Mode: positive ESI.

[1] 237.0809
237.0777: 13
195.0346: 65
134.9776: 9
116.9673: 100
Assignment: Reads as calcium adduct ion (CaC8H21O3S+). Retention time: 66.5 min.

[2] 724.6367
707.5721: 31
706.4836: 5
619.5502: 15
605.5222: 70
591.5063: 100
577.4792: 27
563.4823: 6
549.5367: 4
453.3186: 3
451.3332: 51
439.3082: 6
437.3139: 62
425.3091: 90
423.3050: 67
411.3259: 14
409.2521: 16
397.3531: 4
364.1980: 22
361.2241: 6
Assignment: Composition C44H86NO6+; not identified further. A better scan would help confirm this. Some main peaks are unassigned, so the spectrum may be mixed. Retention time: 66.6 min.

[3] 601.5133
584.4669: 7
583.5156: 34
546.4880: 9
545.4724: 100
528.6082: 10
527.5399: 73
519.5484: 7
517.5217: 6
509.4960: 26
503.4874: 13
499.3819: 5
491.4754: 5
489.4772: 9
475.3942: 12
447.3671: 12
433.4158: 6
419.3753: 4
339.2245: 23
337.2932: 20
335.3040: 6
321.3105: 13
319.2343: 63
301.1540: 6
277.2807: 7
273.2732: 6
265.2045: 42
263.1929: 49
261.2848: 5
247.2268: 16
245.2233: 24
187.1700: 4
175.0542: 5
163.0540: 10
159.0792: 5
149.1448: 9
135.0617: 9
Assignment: Ion formula probably C39H69O4+. Some main peaks are unassigned, so the spectrum may be mixed. Retention time: 66.6 min.

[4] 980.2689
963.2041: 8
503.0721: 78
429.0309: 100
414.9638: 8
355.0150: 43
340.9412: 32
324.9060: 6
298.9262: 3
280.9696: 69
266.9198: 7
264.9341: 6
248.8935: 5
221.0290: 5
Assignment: Reads as siloxane background ion. A better scan would help confirm this. Retention time: 66.6 min.

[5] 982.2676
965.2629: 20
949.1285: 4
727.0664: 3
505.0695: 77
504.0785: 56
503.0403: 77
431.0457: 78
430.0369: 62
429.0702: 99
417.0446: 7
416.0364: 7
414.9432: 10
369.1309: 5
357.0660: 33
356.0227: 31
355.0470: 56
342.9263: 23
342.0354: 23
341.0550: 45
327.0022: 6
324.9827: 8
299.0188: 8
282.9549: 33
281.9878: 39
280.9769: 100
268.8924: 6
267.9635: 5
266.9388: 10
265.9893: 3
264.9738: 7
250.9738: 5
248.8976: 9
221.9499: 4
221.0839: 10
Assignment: Reads as siloxane background ion. A better scan would help confirm this. Retention time: 66.6 min.

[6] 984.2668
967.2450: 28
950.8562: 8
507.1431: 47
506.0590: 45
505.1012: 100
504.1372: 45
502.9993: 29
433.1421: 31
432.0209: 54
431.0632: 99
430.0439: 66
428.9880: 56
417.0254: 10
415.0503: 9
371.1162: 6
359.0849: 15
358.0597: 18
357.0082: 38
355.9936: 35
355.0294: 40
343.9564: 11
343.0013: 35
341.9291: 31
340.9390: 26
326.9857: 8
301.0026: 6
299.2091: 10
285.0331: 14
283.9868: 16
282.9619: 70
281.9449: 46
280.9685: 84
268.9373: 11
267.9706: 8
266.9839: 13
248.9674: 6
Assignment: Reads as siloxane background ion. A better scan would help confirm this. Retention time: 66.7 min.

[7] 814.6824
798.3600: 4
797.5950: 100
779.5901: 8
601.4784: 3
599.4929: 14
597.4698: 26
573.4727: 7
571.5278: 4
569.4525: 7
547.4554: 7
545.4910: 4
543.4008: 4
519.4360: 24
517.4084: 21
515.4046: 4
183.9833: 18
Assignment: Ion formula probably C51H92NO6+. Some main peaks are unassigned, so the spectrum may be mixed. Retention time: 66.8 min.

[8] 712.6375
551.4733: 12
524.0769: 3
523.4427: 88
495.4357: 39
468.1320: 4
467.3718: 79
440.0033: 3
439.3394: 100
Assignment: Composition C43H86NO6+; not identified further. A better scan would help confirm this. Some main peaks are unassigned, so the spectrum may be mixed. Retention time: 66.8 min.

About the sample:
Source: Mus musculus
Study design: Lipidomics of mouse lungs during normal postnatal development, comparing post-natal day 7, day 14 and adult animals. Lipid fractions from a modified Folch extraction were analysed by LC-MS/MS.
Sample: material: lung; method: LC-MS/MS lipidomics, HSS T3 column, Velos Orbitrap, positive mode; strain: C57BL/6J
Study: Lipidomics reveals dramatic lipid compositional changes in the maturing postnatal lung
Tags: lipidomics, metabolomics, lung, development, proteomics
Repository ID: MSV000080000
